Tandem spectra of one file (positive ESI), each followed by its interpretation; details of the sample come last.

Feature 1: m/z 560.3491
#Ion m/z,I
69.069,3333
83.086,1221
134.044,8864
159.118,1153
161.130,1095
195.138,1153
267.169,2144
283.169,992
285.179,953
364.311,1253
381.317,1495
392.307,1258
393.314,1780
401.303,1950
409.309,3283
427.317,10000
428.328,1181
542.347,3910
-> Small ions: 83.086 C6H11+, 69.069 C5H9+. No confident formula. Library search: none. RT 8.6 min.

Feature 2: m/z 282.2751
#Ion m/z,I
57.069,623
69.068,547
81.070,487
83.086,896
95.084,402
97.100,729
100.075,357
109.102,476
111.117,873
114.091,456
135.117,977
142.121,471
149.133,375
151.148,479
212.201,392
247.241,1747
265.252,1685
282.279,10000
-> Small ions: 81.070 C6H9+, 57.069 C4H9+. No confident formula. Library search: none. RT 8.6 min.

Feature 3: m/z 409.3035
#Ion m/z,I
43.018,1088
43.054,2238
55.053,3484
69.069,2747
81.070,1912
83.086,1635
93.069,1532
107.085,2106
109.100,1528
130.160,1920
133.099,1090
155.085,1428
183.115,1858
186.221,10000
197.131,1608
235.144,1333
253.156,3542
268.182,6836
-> Small ions: 155.085 C12H11+, 107.085 C8H11+, 93.069 C7H9+, 83.086 C6H11+, 81.070 C6H9+, 69.069 C5H9+, 43.054 C3H7+, 43.018 C2H3O+. No confident formula. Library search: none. RT 8.6 min.

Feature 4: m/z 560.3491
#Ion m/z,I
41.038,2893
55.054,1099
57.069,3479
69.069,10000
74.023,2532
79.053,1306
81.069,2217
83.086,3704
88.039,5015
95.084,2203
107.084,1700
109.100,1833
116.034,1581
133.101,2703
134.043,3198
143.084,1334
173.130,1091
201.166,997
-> Small ions: 133.101 C10H13+, 116.034 C4H6NO3+, 88.039 C3H6NO2+, 83.086 C6H11+, 81.069 C6H9+, 79.053 C6H7+, 74.023 C2H4NO2+, 69.069 C5H9+, 55.054 C4H7+, 41.038 C3H5+. No confident formula. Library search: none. RT 8.6 min.

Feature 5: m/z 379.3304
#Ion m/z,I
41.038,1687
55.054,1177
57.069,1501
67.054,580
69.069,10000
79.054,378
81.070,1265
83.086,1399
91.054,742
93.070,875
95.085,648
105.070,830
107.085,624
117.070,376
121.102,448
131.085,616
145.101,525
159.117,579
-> Small ions: 159.117 C12H15+, 145.101 C11H13+, 131.085 C10H11+, 107.085 C8H11+, 105.070 C8H9+, 95.085 C7H11+, 93.070 C7H9+, 91.054 C7H7+, 83.086 C6H11+, 81.070 C6H9+, 69.069 C5H9+, 67.054 C5H7+, 57.069 C4H9+, 55.054 C4H7+, 41.038 C3H5+. No confident formula. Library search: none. RT 8.6 min.

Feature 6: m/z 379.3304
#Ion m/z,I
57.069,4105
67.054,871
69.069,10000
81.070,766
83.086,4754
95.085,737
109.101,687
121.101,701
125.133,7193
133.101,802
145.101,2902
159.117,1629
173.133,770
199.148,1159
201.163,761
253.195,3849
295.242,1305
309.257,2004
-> Small ions: 173.133 C13H17+, 159.117 C12H15+, 145.101 C11H13+, 133.101 C10H13+, 125.133 C9H17+, 121.101 C9H13+, 109.101 C8H13+, 83.086 C6H11+, 81.070 C6H9+, 69.069 C5H9+, 67.054 C5H7+, 57.069 C4H9+. No confident formula. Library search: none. RT 8.6 min.

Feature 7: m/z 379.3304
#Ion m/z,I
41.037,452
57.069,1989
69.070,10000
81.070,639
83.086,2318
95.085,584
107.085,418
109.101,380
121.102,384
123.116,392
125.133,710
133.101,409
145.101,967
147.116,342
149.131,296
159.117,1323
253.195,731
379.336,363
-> Small ions: 159.117 C12H15+, 145.101 C11H13+, 125.133 C9H17+, 95.085 C7H11+, 83.086 C6H11+, 81.070 C6H9+, 69.070 C5H9+, 57.069 C4H9+. No confident formula. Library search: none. RT 8.6 min.

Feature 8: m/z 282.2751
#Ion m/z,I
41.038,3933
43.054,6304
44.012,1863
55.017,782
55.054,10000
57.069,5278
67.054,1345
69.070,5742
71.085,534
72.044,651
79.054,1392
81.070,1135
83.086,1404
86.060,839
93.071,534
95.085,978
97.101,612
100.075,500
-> Small ions: 81.070 C6H9+, 79.054 C6H7+, 72.044 C3H6NO+, 71.085 C5H11+, 69.070 C5H9+, 67.054 C5H7+, 57.069 C4H9+, 55.054 C4H7+, 55.017 C3H3O+, 43.054 C3H7+, 41.038 C3H5+. No confident formula. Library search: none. RT 8.6 min.

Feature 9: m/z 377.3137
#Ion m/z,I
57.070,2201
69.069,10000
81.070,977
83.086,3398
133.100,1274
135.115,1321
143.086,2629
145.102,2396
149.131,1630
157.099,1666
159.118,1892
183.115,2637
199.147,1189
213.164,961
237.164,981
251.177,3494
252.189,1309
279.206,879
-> Small ions: 143.086 C11H11+, 83.086 C6H11+, 81.070 C6H9+, 69.069 C5H9+, 57.070 C4H9+. No confident formula. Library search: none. RT 8.6 min.

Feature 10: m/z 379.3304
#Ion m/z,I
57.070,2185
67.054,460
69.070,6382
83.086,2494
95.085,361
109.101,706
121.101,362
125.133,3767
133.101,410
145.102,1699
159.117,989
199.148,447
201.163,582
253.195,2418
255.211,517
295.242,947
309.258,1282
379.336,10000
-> Small ions: 159.117 C12H15+, 145.102 C11H13+, 133.101 C10H13+, 125.133 C9H17+, 121.101 C9H13+, 109.101 C8H13+, 95.085 C7H11+, 83.086 C6H11+, 69.070 C5H9+, 67.054 C5H7+, 57.070 C4H9+. Ranked ion formulas (unconfirmed): C23H43N2O2+, score 0.36. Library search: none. RT 8.6 min.

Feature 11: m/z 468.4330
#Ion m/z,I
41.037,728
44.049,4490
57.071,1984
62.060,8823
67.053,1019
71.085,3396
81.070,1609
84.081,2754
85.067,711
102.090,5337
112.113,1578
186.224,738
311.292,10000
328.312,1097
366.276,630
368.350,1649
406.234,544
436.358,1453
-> Small ions: 84.081 C5H10N+, 81.070 C6H9+, 71.085 C5H11+, 62.060 C2H8NO+, 57.071 C4H9+, 44.049 C2H6N+. Possible markers: 84.081 (lysine or pipecolate immonium). No confident formula. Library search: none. RT 8.6 min.

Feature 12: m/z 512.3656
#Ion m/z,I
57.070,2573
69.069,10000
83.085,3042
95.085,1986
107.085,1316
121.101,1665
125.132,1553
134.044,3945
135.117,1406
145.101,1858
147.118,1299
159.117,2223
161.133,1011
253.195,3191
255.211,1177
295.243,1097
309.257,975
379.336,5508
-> Small ions: 161.133 C12H17+, 159.117 C12H15+, 147.118 C11H15+, 145.101 C11H13+, 135.117 C10H15+, 125.132 C9H17+, 121.101 C9H13+, 95.085 C7H11+, 83.085 C6H11+, 69.069 C5H9+, 57.070 C4H9+. No confident formula. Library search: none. RT 8.6 min.

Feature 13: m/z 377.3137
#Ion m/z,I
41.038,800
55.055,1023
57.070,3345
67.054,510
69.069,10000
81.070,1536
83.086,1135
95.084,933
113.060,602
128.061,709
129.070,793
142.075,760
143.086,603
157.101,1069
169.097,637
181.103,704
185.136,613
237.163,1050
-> Small ions: 157.101 C12H13+, 143.086 C11H11+, 129.070 C10H9+, 83.086 C6H11+, 81.070 C6H9+, 69.069 C5H9+, 67.054 C5H7+, 57.070 C4H9+, 55.055 C4H7+, 41.038 C3H5+. Ranked ion formulas (unconfirmed): C23H41N2O2+, score 0.29. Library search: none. RT 8.6 min.

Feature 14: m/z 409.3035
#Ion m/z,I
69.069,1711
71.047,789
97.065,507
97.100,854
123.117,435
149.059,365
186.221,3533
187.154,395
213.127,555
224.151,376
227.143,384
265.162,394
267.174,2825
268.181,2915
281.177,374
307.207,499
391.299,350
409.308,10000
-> Small ions: 123.117 C9H15+, 97.065 C6H9O+. No confident formula. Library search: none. RT 8.6 min.

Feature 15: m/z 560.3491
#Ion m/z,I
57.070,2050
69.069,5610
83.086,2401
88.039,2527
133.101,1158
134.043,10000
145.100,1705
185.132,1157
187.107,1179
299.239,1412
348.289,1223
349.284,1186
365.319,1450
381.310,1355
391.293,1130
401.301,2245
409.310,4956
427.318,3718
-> Small ions: 145.100 C11H13+, 133.101 C10H13+, 88.039 C3H6NO2+, 83.086 C6H11+, 69.069 C5H9+, 57.070 C4H9+. No confident formula. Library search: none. RT 8.6 min.

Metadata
Sample origin: Penicillium atrosanguineum
MS platform: 6545 Q-TOF LC/MS
Preparation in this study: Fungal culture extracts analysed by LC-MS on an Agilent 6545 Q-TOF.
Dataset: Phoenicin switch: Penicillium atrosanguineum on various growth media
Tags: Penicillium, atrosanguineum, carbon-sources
